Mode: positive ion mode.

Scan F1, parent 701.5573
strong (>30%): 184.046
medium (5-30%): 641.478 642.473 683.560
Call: Ion formula C39H78N2O6P+; adduct and structure open. This scan alone may not settle the call. Much of the strong signal is not assigned to this ion. It comes off at 998 s.

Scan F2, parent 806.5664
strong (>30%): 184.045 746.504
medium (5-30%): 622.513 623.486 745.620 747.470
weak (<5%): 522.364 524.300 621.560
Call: Ion formula probably C46H81NO8P+. It comes off at 1042 s.

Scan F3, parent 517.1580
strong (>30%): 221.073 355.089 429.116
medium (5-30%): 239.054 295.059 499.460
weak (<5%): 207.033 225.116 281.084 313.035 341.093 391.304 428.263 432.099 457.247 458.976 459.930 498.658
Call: Reads as siloxane background ion. This scan alone may not settle the call. It comes off at 929 s.

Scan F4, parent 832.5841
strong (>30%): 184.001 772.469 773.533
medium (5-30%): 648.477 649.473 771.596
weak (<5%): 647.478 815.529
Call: Ion formula probably C48H83NO8P+. This scan alone may not settle the call. It comes off at 1076 s.

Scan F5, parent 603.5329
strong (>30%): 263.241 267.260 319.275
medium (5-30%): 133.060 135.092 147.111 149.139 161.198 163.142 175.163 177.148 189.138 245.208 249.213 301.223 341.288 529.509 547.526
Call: Ion formula probably C39H71O4+. Much of the strong signal is not assigned to this ion. It comes off at 1024 s.

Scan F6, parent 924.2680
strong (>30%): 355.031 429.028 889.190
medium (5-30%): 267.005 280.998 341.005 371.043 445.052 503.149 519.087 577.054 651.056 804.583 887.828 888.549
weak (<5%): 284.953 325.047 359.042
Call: Reads as siloxane background ion. This scan alone may not settle the call. It comes off at 1045 s.

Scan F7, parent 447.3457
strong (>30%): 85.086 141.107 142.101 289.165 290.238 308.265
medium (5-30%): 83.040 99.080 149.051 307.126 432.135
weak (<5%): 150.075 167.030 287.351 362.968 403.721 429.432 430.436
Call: Ion formula probably C28H47O4+. This scan alone may not settle the call. Much of the strong signal is not assigned to this ion. It comes off at 905 s.

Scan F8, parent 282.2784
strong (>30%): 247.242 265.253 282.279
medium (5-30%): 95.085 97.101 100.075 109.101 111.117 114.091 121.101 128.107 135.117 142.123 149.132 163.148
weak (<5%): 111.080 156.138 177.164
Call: Losses from the precursor: NH3 to 265.253, H2O + NH3 to 247.242. A weak lead: FA 18:1 amide, C18H35NO, [M+H]+. It comes off at 926 s.

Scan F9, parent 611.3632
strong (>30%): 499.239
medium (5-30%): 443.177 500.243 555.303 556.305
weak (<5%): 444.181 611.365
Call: Losses from the precursor: C4H8 to 555.303. Ion formula probably C40H52O3P+. Class: Benzene and substituted derivatives. It comes off at 977 s.
Structure candidates for C40H51O3P [M+H]+, most likely first: 10% CC(C)(C)c1ccc(OP(Oc2ccc(-c3ccccc3)cc2)Oc2ccc(C(C)(C)C)cc2C(C)(C)C)c(C(C)(C)C)c1 (in silico); 90% other

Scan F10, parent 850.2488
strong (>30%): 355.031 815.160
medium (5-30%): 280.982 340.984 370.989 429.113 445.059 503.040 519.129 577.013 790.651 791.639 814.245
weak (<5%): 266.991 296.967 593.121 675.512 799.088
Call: Reads as siloxane background ion. This scan alone may not settle the call. It comes off at 945 s.

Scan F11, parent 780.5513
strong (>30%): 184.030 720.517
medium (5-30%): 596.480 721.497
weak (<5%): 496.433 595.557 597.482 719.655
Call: Probably PC 36:5, C44H78NO8P, as [M+H]+. It comes off at 1042 s.

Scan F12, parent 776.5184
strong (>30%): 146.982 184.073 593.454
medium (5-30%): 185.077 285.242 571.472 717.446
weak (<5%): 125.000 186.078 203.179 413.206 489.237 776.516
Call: Losses from the precursor: C3H9N to 717.446. A weak lead: PC 34:4, C42H76NO8P, [M+Na]+. It comes off at 984 s.

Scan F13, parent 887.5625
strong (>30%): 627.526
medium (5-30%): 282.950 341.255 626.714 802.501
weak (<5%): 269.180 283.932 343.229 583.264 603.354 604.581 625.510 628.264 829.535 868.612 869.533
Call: Probably PI 38:4, C47H83O13P, as [M+H]+. It comes off at 1008 s.

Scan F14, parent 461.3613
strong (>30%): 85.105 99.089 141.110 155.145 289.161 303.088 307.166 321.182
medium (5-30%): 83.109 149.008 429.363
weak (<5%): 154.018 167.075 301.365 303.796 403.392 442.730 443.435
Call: Ion formula C29H49O4+; adduct and structure open. This scan alone may not settle the call. Much of the strong signal is not assigned to this ion. It comes off at 968 s.

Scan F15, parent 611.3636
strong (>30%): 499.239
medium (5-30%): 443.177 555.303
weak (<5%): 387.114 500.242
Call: Losses from the precursor: C4H8 to 555.303. Ion formula probably C40H52O3P+. It comes off at 938 s.
Structure candidates for C40H51O3P [M+H]+, most likely first: 10% CC(C)(C)c1ccc(OP(Oc2ccc(-c3ccccc3)cc2)Oc2ccc(C(C)(C)C)cc2C(C)(C)C)c(C(C)(C)C)c1 (in silico); 90% other

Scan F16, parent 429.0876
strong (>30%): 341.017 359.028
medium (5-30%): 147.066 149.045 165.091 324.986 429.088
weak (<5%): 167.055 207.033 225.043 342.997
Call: Reads as siloxane background ion. It comes off at 979 s.

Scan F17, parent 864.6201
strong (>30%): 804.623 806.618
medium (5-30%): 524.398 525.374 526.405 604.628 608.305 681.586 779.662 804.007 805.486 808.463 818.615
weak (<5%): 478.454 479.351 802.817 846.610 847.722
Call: Ion formula probably C46H90NO11S+. This scan alone may not settle the call. It comes off at 1030 s.

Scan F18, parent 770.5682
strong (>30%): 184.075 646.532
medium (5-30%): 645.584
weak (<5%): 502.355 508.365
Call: Ion formula probably C43H81NO8P+. It comes off at 1078 s.

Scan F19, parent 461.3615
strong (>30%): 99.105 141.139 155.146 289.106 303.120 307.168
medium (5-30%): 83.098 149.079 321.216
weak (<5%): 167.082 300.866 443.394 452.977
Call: Ion formula C29H49O4+; adduct and structure open. This scan alone may not settle the call. Much of the strong signal is not assigned to this ion. It comes off at 994 s.

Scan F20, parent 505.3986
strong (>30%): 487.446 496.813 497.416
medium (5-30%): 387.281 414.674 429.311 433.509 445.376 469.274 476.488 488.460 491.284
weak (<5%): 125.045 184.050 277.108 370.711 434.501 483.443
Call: Reads as siloxane background ion. This scan alone may not settle the call. It comes off at 949 s.

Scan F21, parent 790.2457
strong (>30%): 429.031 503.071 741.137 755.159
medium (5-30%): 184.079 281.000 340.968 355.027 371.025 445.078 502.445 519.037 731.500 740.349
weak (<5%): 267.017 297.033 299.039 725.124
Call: Reads as siloxane background ion. This scan alone may not settle the call. It comes off at 1019 s.

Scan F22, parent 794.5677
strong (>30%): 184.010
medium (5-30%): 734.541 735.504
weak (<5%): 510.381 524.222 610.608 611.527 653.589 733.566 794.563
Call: Ion formula probably C45H81NO8P+. This scan alone may not settle the call. It comes off at 1075 s.

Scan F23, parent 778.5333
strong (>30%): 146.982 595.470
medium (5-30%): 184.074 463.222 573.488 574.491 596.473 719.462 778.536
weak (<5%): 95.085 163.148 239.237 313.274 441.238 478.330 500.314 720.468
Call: Losses from the precursor: C3H9N to 719.462. Ion formula probably C42H78NNaO8P+. Class: Glycerophospholipids. It comes off at 1066 s.

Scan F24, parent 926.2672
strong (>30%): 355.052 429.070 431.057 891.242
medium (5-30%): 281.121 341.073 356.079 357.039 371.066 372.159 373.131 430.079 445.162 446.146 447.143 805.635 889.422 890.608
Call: Reads as siloxane background ion. This scan alone may not settle the call. It comes off at 1047 s.

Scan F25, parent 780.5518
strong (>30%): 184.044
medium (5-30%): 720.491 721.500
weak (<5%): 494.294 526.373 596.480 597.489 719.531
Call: Ion formula probably C44H79NO8P+. It comes off at 1010 s.

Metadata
Source: Homo sapiens
Extract: modified Folch chloroform/methanol
Material: plasma
Method: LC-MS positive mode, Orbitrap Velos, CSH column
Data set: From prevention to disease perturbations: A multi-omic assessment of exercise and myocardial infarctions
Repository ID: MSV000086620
